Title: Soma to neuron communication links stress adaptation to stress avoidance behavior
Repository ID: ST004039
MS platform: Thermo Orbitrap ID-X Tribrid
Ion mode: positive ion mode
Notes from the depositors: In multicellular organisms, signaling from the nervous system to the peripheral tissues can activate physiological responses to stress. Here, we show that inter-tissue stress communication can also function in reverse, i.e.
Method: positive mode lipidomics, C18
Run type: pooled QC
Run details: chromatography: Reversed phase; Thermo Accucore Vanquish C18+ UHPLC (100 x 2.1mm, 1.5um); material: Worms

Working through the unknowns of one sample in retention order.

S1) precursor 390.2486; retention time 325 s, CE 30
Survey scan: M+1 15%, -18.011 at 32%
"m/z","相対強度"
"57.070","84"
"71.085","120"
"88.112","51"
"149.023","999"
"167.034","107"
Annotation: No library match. Formula: undetermined. Small ions: 88.112 C5H14N+, 71.085 C5H11+, 57.070 C4H9+.

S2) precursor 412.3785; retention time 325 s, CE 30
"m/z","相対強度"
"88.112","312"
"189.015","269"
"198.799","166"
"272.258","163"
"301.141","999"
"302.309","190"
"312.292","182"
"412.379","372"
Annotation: Tentative composition C25H50NO3+. This scan alone may not settle the call. Much of the strong signal is not assigned to this ion. The spectrum may be mixed.

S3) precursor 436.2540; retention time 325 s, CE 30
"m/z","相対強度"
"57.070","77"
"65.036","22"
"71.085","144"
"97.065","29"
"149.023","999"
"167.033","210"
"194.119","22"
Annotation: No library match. Formula: undetermined. Small ions: 71.085 C5H11+, 57.070 C4H9+. The spectrum may be mixed.

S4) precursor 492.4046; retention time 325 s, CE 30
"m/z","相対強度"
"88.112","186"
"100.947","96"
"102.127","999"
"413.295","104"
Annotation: Tentative composition C30H54NO4+. This scan alone may not settle the call. (p = 0.84) The spectrum may be mixed.
Annotated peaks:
88.112: C5H14N+
102.127: C6H16N+

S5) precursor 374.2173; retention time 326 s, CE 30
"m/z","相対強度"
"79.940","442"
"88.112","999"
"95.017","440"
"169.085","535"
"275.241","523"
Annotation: Tentative composition C18H32NO7+. This scan alone may not settle the call. (p = 0.83) The spectrum may be mixed.
Annotated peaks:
88.112: C5H14N+
169.085: C9H13O3+

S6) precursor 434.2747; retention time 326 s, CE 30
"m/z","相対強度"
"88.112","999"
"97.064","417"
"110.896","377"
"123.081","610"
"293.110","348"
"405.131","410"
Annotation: Tentative composition C21H40NO8+. This scan alone may not settle the call. (p = 0.83) The spectrum may be mixed.
Annotated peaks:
88.112: C5H14N+
97.064: C6H9O+
123.081: C8H11O+

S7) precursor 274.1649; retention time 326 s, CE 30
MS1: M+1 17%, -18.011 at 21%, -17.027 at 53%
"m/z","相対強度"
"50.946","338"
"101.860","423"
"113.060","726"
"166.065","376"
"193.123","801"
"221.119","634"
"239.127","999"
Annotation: Ion formula C13H24NO5+; adduct and structure open. This scan alone may not settle the call.

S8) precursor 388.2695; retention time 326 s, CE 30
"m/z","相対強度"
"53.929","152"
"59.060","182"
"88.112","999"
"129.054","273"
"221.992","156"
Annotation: Tentative composition C20H38NO6+. This scan alone may not settle the call. (p = 0.80) The spectrum may be mixed.
Annotated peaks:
129.054: C6H9O3+

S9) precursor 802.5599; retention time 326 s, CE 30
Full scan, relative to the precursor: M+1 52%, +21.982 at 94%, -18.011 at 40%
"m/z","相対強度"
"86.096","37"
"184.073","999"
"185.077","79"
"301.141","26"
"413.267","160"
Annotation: Tentative composition C43H81NO10P+.
Annotated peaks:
184.073: C5H15NO4P+

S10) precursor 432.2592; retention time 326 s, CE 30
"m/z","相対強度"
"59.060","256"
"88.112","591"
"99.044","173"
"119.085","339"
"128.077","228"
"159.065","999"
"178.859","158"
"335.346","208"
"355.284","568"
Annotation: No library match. Formula: undetermined. Small ions: 159.065 C7H11O4+, 119.085 C9H11+, 99.044 C5H7O2+, 88.112 C5H14N+, 59.060 C2H7N2+. The spectrum may be mixed.

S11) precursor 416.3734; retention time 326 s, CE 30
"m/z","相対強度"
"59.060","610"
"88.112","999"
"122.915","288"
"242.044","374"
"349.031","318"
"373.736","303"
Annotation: Ion formula C24H50NO4+; adduct and structure open. Much of the strong signal is not assigned to this ion. The spectrum may be mixed.

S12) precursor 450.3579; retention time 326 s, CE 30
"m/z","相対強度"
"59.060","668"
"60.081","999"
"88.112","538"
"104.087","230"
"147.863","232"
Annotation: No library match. Formula: undetermined. Small ions: 88.112 C5H14N+, 60.081 C3H10N+, 59.060 C2H7N2+. The spectrum may be mixed.

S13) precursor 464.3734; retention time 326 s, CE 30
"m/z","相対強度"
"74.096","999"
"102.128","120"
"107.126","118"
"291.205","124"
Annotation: Ion formula C28H50NO4+; adduct and structure open. This scan alone may not settle the call. (p = 0.91) The spectrum may be mixed.
Annotated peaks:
74.096: C4H12N+
102.128: C6H16N+

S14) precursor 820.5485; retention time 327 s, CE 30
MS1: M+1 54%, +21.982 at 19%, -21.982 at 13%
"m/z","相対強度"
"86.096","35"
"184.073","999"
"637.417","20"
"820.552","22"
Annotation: Probably PC 38:7;O, C46H78NO9P, as [M+H]+. (p = 0.89).
Annotated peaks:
184.073: C5H15NO4P+
820.552: C46H79NO9P+ (precursor)

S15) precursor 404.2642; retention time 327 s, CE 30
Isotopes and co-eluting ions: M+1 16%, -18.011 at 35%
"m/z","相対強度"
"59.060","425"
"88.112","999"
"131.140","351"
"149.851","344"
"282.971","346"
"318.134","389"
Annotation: Tentative composition C20H38NO7+. This scan alone may not settle the call. Much of the strong signal is not assigned to this ion.
